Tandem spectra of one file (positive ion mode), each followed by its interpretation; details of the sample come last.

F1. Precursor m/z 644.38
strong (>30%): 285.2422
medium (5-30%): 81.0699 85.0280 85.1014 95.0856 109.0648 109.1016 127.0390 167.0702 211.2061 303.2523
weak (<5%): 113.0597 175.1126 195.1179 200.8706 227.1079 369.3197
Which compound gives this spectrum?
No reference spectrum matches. Formula: undetermined. Low-mass fragments fit 127.0390 C6H7O3+, 109.1016 C8H13+, 109.0648 C7H9O+, 95.0856 C7H11+, 85.1014 C6H13+, 85.0280 C4H5O2+, 81.0699 C6H9+. Retention time: 9.6 min.

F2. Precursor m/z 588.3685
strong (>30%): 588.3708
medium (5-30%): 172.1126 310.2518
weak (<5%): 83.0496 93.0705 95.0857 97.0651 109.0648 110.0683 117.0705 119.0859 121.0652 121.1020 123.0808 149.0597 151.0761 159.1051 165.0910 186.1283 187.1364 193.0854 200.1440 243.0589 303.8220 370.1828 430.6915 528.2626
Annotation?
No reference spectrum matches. Formula: undetermined. Low-mass fragments fit 172.1126 C12H14N+, 151.0761 C9H11O2+, 123.0808 C8H11O+, 121.1020 C9H13+, 121.0652 C8H9O+, 119.0859 C9H11+, 117.0705 C9H9+, 109.0648 C7H9O+, 97.0651 C6H9O+, 95.0857 C7H11+, 93.0705 C7H9+, 83.0496 C5H7O+. Retention time: 9.4 min.

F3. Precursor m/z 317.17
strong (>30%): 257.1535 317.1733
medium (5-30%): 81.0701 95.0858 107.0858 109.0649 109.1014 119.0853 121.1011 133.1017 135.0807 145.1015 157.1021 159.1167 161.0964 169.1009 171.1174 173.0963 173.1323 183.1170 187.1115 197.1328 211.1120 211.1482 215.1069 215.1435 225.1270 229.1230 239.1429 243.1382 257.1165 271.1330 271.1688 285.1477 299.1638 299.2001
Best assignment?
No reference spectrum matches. Formula: undetermined. Low-mass fragments fit 173.1323 C13H17+, 171.1174 C13H15+, 159.1167 C12H15+, 135.0807 C9H11O+, 133.1017 C10H13+, 121.1011 C9H13+, 119.0853 C9H11+, 109.1014 C8H13+, 109.0649 C7H9O+, 107.0858 C8H11+, 95.0858 C7H11+, 81.0701 C6H9+. Retention time: 9.4 min.

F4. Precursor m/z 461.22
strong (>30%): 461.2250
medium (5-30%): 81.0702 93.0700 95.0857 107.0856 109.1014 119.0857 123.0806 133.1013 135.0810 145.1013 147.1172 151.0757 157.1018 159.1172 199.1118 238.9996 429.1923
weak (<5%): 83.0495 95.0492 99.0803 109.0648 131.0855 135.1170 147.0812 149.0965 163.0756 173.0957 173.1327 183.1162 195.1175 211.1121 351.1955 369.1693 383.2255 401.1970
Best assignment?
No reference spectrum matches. Formula: undetermined. Low-mass fragments fit 173.1327 C13H17+, 159.1172 C12H15+, 149.0965 C10H13O+, 147.1172 C11H15+, 135.1170 C10H15+, 135.0810 C9H11O+, 133.1013 C10H13+, 131.0855 C10H11+, 123.0806 C8H11O+, 119.0857 C9H11+, 109.1014 C8H13+, 109.0648 C7H9O+, 107.0856 C8H11+, 99.0803 C6H11O+, 95.0857 C7H11+, 95.0492 C6H7O+, 93.0700 C7H9+, 83.0495 C5H7O+, 81.0702 C6H9+. Retention time: 9.4 min.

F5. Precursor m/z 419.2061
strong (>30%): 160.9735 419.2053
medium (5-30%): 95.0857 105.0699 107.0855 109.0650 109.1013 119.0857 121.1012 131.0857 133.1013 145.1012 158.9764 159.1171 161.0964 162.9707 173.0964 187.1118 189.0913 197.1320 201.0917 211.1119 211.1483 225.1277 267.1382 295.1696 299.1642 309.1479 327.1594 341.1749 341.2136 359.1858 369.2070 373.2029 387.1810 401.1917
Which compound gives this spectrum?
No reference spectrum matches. Formula: undetermined. Low-mass fragments fit 159.1171 C12H15+, 133.1013 C10H13+, 131.0857 C10H11+, 121.1012 C9H13+, 119.0857 C9H11+, 109.1013 C8H13+, 109.0650 C7H9O+, 107.0855 C8H11+, 105.0699 C8H9+, 95.0857 C7H11+. Retention time: 9.4 min.

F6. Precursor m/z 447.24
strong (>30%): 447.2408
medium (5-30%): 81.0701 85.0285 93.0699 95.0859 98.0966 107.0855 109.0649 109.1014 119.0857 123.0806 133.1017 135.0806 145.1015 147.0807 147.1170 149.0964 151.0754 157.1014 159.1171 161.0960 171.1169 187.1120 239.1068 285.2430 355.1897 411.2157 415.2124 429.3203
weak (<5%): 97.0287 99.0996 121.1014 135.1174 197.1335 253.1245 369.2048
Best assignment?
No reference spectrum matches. Formula: undetermined. Low-mass fragments fit 171.1169 C13H15+, 159.1171 C12H15+, 149.0964 C10H13O+, 147.1170 C11H15+, 135.1174 C10H15+, 135.0806 C9H11O+, 133.1017 C10H13+, 123.0806 C8H11O+, 121.1014 C9H13+, 119.0857 C9H11+, 109.1014 C8H13+, 109.0649 C7H9O+, 107.0855 C8H11+, 98.0966 C6H12N+, 97.0287 C5H5O2+, 95.0859 C7H11+, 93.0699 C7H9+, 85.0285 C4H5O2+, 81.0701 C6H9+. Retention time: 10.0 min.

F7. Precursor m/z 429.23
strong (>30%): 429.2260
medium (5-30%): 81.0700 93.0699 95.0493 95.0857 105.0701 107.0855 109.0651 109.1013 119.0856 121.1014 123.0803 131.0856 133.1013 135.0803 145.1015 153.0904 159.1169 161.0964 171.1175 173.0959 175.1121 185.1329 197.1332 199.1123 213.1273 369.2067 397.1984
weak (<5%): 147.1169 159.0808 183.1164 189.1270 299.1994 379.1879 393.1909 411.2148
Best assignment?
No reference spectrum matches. Formula: undetermined. Low-mass fragments fit 171.1175 C13H15+, 159.1169 C12H15+, 147.1169 C11H15+, 135.0803 C9H11O+, 133.1013 C10H13+, 131.0856 C10H11+, 123.0803 C8H11O+, 121.1014 C9H13+, 119.0856 C9H11+, 109.1013 C8H13+, 109.0651 C7H9O+, 107.0855 C8H11+, 105.0701 C8H9+, 95.0857 C7H11+, 95.0493 C6H7O+, 93.0699 C7H9+, 81.0700 C6H9+. Retention time: 10.0 min.

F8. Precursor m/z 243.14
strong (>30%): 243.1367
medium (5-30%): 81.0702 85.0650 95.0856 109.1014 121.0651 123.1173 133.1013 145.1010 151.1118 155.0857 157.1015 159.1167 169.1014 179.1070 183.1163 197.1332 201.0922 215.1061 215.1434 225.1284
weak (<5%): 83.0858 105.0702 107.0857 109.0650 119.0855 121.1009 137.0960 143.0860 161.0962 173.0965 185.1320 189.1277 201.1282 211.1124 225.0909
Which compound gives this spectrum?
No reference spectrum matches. Formula: undetermined. Low-mass fragments fit 169.1014 C13H13+, 155.0857 C12H11+, 151.1118 C10H15O+, 143.0860 C11H11+, 137.0960 C9H13O+, 133.1013 C10H13+, 123.1173 C9H15+, 121.1009 C9H13+, 121.0651 C8H9O+, 109.1014 C8H13+, 109.0650 C7H9O+, 107.0857 C8H11+, 105.0702 C8H9+, 95.0856 C7H11+, 85.0650 C5H9O+, 83.0858 C6H11+, 81.0702 C6H9+. Retention time: 9.8 min.

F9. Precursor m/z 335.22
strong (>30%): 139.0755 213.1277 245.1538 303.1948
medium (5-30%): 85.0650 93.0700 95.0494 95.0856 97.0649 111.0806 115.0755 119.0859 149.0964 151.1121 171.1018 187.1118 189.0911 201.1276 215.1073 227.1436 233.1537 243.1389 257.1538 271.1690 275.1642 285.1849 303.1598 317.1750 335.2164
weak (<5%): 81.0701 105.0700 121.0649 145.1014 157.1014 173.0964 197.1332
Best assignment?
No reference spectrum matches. Formula: undetermined. Low-mass fragments fit 171.1018 C9H15O3+, 151.1121 C10H15O+, 149.0964 C10H13O+, 119.0859 C9H11+, 115.0755 C6H11O2+, 111.0806 C7H11O+, 97.0649 C6H9O+, 95.0856 C7H11+, 95.0494 C6H7O+, 93.0700 C7H9+, 85.0650 C5H9O+. Retention time: 9.2 min.

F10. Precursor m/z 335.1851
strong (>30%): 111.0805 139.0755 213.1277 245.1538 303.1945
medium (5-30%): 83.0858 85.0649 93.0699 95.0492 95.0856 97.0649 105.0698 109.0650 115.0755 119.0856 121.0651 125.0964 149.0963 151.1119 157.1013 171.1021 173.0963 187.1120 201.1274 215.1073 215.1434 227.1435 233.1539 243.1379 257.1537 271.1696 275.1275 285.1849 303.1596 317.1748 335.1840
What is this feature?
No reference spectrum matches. Formula: undetermined. Low-mass fragments fit 171.1021 C9H15O3+, 151.1119 C10H15O+, 149.0963 C10H13O+, 125.0964 C8H13O+, 121.0651 C8H9O+, 119.0856 C9H11+, 115.0755 C6H11O2+, 111.0805 C7H11O+, 109.0650 C7H9O+, 105.0698 C8H9+, 97.0649 C6H9O+, 95.0856 C7H11+, 95.0492 C6H7O+, 93.0699 C7H9+, 85.0649 C5H9O+, 83.0858 C6H11+. Retention time: 9.2 min.

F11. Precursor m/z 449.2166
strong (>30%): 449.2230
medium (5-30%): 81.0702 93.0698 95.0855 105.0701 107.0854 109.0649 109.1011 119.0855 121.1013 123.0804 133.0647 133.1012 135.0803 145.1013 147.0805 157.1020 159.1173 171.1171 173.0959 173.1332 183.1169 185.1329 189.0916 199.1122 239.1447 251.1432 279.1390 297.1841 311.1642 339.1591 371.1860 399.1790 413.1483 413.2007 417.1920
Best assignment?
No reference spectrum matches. Formula: undetermined. Low-mass fragments fit 173.1332 C13H17+, 171.1171 C13H15+, 159.1173 C12H15+, 135.0803 C9H11O+, 133.1012 C10H13+, 123.0804 C8H11O+, 121.1013 C9H13+, 119.0855 C9H11+, 109.1011 C8H13+, 109.0649 C7H9O+, 107.0854 C8H11+, 105.0701 C8H9+, 95.0855 C7H11+, 93.0698 C7H9+, 81.0702 C6H9+. Retention time: 9.5 min.

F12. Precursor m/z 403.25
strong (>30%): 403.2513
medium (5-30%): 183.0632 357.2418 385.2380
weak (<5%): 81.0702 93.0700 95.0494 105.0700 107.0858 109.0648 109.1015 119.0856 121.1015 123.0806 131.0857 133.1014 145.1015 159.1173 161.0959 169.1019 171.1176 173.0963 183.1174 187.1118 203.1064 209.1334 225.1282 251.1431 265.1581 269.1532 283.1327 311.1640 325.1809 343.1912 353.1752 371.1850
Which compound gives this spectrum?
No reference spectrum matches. Formula: undetermined. Low-mass fragments fit 171.1176 C13H15+, 169.1019 C13H13+, 159.1173 C12H15+, 133.1014 C10H13+, 131.0857 C10H11+, 123.0806 C8H11O+, 121.1015 C9H13+, 119.0856 C9H11+, 109.1015 C8H13+, 109.0648 C7H9O+, 107.0858 C8H11+, 105.0700 C8H9+, 95.0494 C6H7O+, 93.0700 C7H9+, 81.0702 C6H9+. Retention time: 9.6 min.

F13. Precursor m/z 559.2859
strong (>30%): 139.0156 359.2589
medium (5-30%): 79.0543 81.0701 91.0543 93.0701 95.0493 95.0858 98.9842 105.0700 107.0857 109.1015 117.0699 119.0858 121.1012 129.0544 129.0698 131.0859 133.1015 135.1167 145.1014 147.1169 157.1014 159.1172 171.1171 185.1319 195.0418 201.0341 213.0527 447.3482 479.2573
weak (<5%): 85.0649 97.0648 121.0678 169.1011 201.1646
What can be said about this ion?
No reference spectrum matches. Formula: undetermined. Low-mass fragments fit 171.1171 C13H15+, 159.1172 C12H15+, 147.1169 C11H15+, 135.1167 C10H15+, 133.1015 C10H13+, 131.0859 C10H11+, 129.0698 C10H9+, 121.1012 C9H13+, 119.0858 C9H11+, 117.0699 C9H9+, 109.1015 C8H13+, 107.0857 C8H11+, 105.0700 C8H9+, 95.0858 C7H11+, 95.0493 C6H7O+, 93.0701 C7H9+, 91.0543 C7H7+, 81.0701 C6H9+, 79.0543 C6H7+. Often a marker: 91.0543 (benzyl or tropylium); isomers are possible. Retention time: 9.8 min.

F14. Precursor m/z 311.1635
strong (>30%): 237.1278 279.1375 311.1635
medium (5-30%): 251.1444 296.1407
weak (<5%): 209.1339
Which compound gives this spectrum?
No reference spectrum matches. Formula: undetermined. Retention time: 9.6 min.

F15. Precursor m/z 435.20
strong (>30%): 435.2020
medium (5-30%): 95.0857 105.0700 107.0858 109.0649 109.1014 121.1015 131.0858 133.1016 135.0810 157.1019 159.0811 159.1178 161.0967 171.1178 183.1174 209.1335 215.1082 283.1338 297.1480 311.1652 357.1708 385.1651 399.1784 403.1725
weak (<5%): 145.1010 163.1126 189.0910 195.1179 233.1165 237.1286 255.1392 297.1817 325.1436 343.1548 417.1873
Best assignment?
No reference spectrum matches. Formula: undetermined. Low-mass fragments fit 163.1126 C11H15O+, 135.0810 C9H11O+, 133.1016 C10H13+, 131.0858 C10H11+, 121.1015 C9H13+, 109.1014 C8H13+, 109.0649 C7H9O+, 107.0858 C8H11+, 105.0700 C8H9+, 95.0857 C7H11+. Retention time: 9.3 min.

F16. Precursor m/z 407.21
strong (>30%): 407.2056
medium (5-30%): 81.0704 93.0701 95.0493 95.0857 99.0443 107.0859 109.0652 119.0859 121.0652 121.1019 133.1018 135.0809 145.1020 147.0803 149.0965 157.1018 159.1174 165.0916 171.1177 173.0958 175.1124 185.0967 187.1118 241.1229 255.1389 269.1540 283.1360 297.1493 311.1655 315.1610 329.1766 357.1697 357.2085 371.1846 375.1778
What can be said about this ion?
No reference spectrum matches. Formula: undetermined. Low-mass fragments fit 171.1177 C13H15+, 165.0916 C10H13O2+, 159.1174 C12H15+, 149.0965 C10H13O+, 135.0809 C9H11O+, 133.1018 C10H13+, 121.1019 C9H13+, 121.0652 C8H9O+, 119.0859 C9H11+, 109.0652 C7H9O+, 107.0859 C8H11+, 99.0443 C5H7O2+, 95.0857 C7H11+, 95.0493 C6H7O+, 93.0701 C7H9+, 81.0704 C6H9+. Retention time: 9.9 min.

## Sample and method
Source given for the study: environmental samples
Mass spectrometer: Q Exactive
Latitude and longitude as deposited: 34.85 N, 121.45 W
Extract: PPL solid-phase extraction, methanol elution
Material: seawater dissolved organic matter
Method: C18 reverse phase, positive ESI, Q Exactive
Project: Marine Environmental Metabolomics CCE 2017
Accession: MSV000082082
